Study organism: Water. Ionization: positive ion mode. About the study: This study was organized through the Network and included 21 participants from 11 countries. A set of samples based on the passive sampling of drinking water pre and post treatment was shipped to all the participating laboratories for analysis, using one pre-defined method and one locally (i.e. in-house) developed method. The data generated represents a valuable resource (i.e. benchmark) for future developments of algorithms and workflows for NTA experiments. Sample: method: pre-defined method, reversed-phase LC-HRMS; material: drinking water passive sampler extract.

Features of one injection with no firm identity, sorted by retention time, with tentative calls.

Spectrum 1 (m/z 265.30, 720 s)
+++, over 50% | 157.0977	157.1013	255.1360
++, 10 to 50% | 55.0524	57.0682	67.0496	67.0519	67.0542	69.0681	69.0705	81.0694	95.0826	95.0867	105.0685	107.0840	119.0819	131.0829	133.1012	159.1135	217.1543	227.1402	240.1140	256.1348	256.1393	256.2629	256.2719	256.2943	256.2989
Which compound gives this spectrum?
Unknown.

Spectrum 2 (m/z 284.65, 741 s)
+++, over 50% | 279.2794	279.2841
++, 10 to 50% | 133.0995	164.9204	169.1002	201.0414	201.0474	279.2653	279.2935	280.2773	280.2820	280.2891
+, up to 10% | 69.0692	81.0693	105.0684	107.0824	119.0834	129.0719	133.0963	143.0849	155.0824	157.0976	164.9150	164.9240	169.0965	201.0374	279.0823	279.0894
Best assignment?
No annotation.

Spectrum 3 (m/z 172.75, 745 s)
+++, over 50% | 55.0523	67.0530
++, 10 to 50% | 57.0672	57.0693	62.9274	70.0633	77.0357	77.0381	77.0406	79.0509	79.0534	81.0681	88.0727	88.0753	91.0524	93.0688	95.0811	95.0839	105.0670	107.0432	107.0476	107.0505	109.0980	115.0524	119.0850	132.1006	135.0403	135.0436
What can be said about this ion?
No confident match or formula.

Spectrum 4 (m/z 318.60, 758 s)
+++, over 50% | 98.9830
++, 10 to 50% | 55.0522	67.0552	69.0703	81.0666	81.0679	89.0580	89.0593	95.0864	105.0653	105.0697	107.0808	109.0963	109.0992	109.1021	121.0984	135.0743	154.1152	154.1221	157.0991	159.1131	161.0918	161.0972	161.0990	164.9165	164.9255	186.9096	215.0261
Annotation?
Small ions: 105.0697 C8H9+, 89.0593 C4H9O2+, 69.0703 C5H9+.

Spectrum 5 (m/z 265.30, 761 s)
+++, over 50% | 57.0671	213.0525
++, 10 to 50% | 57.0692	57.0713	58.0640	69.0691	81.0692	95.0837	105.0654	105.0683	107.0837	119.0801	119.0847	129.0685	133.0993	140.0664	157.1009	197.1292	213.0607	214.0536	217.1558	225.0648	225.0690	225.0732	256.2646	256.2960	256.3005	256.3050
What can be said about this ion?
Unassigned.

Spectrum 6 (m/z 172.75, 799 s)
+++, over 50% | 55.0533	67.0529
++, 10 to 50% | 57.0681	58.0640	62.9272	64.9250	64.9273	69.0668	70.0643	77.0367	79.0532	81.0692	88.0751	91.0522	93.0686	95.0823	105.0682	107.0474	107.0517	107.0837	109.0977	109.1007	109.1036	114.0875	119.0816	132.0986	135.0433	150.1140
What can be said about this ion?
No confident match or formula.

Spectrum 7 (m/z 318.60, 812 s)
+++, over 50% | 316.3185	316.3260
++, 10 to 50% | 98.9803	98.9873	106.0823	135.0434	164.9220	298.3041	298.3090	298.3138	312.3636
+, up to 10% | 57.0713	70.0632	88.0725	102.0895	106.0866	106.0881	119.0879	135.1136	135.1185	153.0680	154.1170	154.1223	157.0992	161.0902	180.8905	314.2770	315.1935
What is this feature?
Small ions: 106.0866 C4H12NO2+.

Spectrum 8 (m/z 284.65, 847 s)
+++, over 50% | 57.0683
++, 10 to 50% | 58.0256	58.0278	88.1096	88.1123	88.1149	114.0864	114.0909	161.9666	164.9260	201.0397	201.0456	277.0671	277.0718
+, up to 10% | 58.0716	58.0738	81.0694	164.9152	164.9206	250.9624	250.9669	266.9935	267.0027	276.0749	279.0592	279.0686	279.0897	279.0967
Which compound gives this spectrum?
Not annotated.

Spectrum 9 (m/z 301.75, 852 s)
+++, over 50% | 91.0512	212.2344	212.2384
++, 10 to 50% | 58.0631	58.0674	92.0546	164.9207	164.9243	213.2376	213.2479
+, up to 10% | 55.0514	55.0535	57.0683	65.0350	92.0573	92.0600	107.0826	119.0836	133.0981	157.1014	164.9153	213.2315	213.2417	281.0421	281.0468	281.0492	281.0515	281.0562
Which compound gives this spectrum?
Not annotated.

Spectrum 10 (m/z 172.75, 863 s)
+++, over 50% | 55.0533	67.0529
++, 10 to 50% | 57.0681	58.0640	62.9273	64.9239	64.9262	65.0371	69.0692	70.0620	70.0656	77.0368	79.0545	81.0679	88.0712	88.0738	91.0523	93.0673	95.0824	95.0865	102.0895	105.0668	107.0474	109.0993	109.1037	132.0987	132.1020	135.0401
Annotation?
Unknown.

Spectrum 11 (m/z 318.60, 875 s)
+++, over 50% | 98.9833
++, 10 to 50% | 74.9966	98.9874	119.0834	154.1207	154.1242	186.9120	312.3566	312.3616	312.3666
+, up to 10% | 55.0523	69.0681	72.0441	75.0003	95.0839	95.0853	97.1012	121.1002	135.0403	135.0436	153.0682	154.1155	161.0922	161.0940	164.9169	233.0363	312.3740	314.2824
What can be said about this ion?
Small ions: 97.1012 C7H13+, 95.0853 C7H11+, 72.0441 C3H6NO+.

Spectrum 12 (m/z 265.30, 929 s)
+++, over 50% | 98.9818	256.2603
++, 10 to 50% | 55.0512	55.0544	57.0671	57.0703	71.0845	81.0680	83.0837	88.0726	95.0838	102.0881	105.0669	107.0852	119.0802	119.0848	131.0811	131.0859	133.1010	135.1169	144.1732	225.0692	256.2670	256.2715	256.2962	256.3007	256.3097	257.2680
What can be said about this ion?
Small ions: 57.0703 C4H9+, 55.0544 C4H7+.

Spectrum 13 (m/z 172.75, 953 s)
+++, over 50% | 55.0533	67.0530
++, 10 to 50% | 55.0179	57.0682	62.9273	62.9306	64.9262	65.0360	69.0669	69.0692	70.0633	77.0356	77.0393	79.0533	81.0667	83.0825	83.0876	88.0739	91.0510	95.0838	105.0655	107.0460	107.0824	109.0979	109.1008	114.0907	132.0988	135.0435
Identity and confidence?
Not annotated.

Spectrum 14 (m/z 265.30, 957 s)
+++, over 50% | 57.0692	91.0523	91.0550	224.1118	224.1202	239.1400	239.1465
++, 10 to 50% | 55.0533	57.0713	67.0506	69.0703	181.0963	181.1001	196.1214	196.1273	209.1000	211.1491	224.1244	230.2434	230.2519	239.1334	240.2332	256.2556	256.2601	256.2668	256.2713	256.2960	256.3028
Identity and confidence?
No confident match or formula.

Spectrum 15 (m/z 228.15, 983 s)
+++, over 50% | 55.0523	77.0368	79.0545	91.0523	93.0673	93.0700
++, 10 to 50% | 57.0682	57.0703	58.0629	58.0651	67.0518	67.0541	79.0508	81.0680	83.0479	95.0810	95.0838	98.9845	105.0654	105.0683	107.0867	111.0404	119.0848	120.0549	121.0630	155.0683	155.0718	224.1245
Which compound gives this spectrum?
Small ions: 93.0700 C7H9+, 79.0545 C6H7+, 67.0541 C5H7+, 58.0651 C3H8N+, 57.0703 C4H9+.

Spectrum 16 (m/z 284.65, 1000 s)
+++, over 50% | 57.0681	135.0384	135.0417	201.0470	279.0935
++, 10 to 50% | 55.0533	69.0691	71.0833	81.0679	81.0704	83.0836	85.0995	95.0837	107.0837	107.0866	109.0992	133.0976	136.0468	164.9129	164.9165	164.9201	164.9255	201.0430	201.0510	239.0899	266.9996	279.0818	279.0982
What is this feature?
Small ions: 81.0704 C6H9+.

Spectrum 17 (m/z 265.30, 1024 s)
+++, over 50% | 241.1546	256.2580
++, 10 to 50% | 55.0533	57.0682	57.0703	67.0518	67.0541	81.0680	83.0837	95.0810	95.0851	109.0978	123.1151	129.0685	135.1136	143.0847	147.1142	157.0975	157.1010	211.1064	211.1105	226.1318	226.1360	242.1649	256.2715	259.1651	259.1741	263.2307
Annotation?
Small ions: 57.0703 C4H9+.

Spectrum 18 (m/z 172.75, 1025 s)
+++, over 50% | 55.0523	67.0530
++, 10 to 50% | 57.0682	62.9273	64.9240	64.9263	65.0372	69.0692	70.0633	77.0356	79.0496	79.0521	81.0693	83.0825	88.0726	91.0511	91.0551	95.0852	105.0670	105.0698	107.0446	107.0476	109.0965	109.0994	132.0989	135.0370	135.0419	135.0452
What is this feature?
Unknown.

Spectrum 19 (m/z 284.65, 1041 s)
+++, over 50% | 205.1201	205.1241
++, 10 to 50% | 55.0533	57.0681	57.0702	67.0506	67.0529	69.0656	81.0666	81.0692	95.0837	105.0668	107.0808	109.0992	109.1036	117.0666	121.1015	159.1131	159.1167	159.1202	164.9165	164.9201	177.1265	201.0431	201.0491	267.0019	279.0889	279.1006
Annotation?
Small ions: 57.0702 C4H9+.
